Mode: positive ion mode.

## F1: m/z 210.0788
# +++ (above 20% of base peak)
210.0789 [C7H16NO4S+ (precursor)]
# ++ (5-20%)
70.0648 [C4H8N+] / 123.0101 [C3H7O3S+ (loss of C4H9NO)]
Call: [M+H]+ of C7H15NO4S, probably 3[N-Morpholino]propane sulfonic acid, O=S(=O)(O)CCCN1CCOCC1. Observed at 106 s.
Candidates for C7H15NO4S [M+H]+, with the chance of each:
  0.84 3[N-Morpholino]propane sulfonic acid, O=S(=O)(O)CCCN1CCOCC1
  0.04 [(2S)-pyrrolidin-2-yl] 2-methoxyethanesulfonate, COCCS(=O)(=O)OC1CCCN1
  0.12 something else

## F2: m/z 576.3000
# +++ (above 20% of base peak)
70.0646 [C4H8N+] / 217.1181 / 266.1239 / 314.1701 / 576.2997 [C23H42N7O10+ (precursor)]
# ++ (5-20%)
110.0707 [C5H8N3+] / 235.1183 [C11H15N4O2+] / 331.1600 / 363.1766 / 428.2142 [C18H30N5O7+]
Call: Ion formula probably C23H42N7O10+. This spectrum alone may not be enough to confirm it. Observed at 100 s.

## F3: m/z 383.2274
# +++ (above 20% of base peak)
70.0646 [C4H8N+] / 84.0441 [C4H6NO+] / 101.0704 [C4H9N2O+] / 110.0707 [C5H8N3+] / 155.0910 [C6H11N4O+] / 229.1539 [C11H21N2O3+] / 266.1244 [C13H18N2O4+•] / 383.2285 [C18H31N4O5+ (precursor)]
# ++ (5-20%)
127.0855 [C6H11N2O+] / 217.1172 [C9H17N2O4+]
Call: Ion formula probably C18H31N4O5+. Observed at 101 s.

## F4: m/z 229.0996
# +++ (above 20% of base peak)
125.0705 [C6H9N2O+] / 181.0963 [C9H13N2O2+ (loss of CH4S)]
# ++ (5-20%)
70.0646 [C4H8N+] / 86.0957 [C5H12N+]
# + (below 5%)
84.0440
Call: [M+H]+ of C10H16N2O2S; a weak lead is cyclo(methionylpropyl), CSCCC1NC(=O)C2CCCN2C1=O or something close to it. Observed at 76 s.
Candidates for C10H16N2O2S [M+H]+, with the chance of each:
  0.59 cyclo(methionylpropyl), CSCCC1NC(=O)C2CCCN2C1=O
  0.41 something else

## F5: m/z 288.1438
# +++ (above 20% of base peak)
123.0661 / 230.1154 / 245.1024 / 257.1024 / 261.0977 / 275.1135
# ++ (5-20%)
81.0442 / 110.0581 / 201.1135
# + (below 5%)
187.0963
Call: Precursor loses CH5N to 257.1024. Low-mass fragments fit 81.0442 C4H5N2+. No formula scored well. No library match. Observed at 88 s.

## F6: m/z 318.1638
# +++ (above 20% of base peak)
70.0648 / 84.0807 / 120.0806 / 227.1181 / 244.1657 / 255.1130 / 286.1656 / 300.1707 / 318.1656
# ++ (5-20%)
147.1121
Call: Low-mass fragments fit 147.1121 C6H15N2O2+, 120.0806 C8H10N+, 84.0807 C5H10N+, 70.0648 C4H8N+. No formula scored well. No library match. Observed at 84 s.

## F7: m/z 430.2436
# +++ (above 20% of base peak)
70.0648 [C4H8N+] / 84.0804 [C5H10N+] / 302.1497 [C16H20N3O3+] / 430.2444 [C22H32N5O4+ (precursor)]
# ++ (5-20%)
129.1020 [C6H13N2O+] / 188.0704 [C11H10NO2+] / 205.0969 [C11H13N2O2+] / 209.1279 [C11H17N2O2+] / 226.1546 [C11H20N3O2+] / 412.2334 [C22H30N5O3+ (loss of H2O)]
Call: Likely NCCCCC(N)C(=O)N1CCCC1C(=O)NC(Cc1c[nH]c2ccccc12)C(=O)O or a close isomer (C22H31N5O4, [M+H]+). Observed at 70 s.
Candidates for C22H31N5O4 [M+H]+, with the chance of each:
  0.75 NCCCCC(N)C(=O)N1CCCC1C(=O)NC(Cc1c[nH]c2ccccc12)C(=O)O
  0.25 something else

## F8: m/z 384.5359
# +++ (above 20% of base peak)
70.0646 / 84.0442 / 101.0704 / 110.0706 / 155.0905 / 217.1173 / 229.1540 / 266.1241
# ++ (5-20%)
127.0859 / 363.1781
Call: Low-mass fragments fit 101.0704 C4H9N2O+, 84.0442 C4H6NO+, 70.0646 C4H8N+. No formula scored well. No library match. Observed at 97 s.

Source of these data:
Organism: Burkholderia ambifaria
MS platform: impact II
Preparation in this study: Culture extracts by ethyl acetate or SPE, LC-MS/MS on a Bruker impact II QTOF, centroided mzXML, feature-based molecular networking with MZmine 2.
Run details: extract: solid-phase extraction; medium: LB; strain: HI4274; time: 48 h
Dataset: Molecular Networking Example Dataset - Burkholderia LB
